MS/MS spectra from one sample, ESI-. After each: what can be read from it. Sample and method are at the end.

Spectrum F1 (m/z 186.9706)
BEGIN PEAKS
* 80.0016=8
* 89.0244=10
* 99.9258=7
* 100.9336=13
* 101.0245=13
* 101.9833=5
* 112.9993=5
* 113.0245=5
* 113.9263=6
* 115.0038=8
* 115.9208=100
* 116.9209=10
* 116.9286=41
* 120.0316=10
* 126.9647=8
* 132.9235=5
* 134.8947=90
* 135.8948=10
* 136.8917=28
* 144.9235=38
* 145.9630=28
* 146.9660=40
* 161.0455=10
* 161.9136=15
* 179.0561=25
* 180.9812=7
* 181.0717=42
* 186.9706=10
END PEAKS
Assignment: Reads as inorganic or metal-containing ion. Estimated probability 0.80.

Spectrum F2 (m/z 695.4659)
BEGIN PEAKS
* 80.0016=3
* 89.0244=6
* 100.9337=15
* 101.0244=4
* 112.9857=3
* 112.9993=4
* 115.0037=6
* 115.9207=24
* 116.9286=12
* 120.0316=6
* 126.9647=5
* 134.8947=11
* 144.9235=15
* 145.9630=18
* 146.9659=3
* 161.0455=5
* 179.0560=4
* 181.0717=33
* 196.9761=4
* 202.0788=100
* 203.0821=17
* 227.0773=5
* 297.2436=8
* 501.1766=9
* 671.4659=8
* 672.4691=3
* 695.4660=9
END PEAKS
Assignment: The ion is C39H68O8P-. A better scan would help confirm this.

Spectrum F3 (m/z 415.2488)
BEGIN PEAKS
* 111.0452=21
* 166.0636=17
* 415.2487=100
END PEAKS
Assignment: The ion is C25H35O5-. Estimated probability 0.99.

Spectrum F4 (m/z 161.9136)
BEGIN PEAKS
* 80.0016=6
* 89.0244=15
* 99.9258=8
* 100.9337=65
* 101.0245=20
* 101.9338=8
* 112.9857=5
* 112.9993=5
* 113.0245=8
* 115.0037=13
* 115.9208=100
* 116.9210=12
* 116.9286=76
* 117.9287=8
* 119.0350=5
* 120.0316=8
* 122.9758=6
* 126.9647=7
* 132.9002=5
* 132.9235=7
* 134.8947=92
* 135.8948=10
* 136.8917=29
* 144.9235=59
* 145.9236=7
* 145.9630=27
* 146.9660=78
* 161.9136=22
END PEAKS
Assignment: Reads as inorganic or metal-containing ion. Estimated probability 0.80.

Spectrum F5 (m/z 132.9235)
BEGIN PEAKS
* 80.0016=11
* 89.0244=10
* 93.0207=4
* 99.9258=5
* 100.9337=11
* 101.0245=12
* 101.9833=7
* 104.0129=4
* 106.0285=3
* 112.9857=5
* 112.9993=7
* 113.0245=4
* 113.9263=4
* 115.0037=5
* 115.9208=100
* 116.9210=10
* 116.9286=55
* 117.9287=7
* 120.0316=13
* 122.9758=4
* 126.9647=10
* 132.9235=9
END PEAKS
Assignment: Reads as inorganic or metal-containing ion. Estimated probability 0.80.

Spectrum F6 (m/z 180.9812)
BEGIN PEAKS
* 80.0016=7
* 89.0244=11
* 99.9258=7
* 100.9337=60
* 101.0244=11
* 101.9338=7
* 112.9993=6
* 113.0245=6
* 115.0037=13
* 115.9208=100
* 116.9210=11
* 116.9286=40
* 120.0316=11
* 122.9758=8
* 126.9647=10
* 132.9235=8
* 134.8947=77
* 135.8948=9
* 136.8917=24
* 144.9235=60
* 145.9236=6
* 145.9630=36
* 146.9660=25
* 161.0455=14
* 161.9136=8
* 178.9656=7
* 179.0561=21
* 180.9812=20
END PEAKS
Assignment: Reads as inorganic or metal-containing ion. Estimated probability 0.80.

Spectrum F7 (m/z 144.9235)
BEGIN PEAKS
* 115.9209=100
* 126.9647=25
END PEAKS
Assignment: Reads as inorganic or metal-containing ion. Estimated probability 0.80.

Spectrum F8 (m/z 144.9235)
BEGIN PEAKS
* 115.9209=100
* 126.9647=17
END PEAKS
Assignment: Reads as inorganic or metal-containing ion. Estimated probability 0.80.

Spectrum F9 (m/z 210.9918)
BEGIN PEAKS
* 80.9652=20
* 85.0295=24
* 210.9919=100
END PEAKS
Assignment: Likely formula C5H8O7S ([M-H]-, ion C5H7O7S-). Estimated probability 0.99.
Chance of each structure for C5H8O7S [M-H]-: 0.09 3-sulfopentanedioic acid, O=C(O)CC(CC(=O)O)S(=O)(=O)O | 0.05 2-methyl-2-sulfobutanedioic acid, CC(CC(=O)O)(C(=O)O)S(=O)(=O)O | 0.04 2-(sulfomethyl)butanedioic acid, O=C(O)CC(CS(=O)(=O)O)C(=O)O | 0.82 none of these

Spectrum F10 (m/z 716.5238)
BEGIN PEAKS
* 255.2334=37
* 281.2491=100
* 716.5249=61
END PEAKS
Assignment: Likely formula C39H76NO8P ([M-H]-, ion C39H75NO8P-). Likely class: Glycerophospholipids. Estimated probability 0.99.

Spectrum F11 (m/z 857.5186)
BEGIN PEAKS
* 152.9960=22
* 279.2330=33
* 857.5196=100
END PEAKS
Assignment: Likely the lipid PI 36:4 (C45H79O13P, [M-H]-). A better scan would help confirm this. Estimated probability 0.88.

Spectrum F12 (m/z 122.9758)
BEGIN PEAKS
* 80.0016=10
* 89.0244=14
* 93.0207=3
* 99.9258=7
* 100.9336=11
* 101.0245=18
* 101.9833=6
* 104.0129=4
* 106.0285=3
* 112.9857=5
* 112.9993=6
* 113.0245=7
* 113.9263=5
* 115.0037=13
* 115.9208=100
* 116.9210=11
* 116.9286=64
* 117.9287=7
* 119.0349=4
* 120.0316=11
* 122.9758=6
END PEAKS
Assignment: The ion is C2H3O4S-. A better scan would help confirm this. Some main peaks are unassigned, so the spectrum may be mixed.

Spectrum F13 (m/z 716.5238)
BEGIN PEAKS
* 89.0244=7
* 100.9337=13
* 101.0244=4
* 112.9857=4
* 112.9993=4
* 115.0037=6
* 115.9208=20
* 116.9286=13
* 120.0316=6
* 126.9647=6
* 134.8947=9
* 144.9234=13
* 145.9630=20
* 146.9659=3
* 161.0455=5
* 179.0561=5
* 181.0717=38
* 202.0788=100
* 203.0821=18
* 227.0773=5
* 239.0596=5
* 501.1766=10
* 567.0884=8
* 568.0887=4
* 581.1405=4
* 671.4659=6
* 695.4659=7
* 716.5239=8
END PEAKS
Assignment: Best ion formula, uncertain: C39H75NO8P-.

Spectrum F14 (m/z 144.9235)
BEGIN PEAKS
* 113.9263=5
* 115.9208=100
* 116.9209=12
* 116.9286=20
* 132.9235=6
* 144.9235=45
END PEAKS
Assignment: Reads as inorganic or metal-containing ion. Estimated probability 0.80.

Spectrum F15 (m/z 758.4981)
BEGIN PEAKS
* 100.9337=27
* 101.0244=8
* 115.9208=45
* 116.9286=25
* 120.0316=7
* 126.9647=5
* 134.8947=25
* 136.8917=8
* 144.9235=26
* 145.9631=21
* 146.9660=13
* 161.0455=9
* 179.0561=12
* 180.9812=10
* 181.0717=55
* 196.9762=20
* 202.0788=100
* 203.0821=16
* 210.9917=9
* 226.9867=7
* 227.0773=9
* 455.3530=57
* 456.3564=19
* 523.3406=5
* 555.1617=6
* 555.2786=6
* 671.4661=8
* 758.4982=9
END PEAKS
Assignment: The ion is C40H73NO10P-. A better scan would help confirm this.
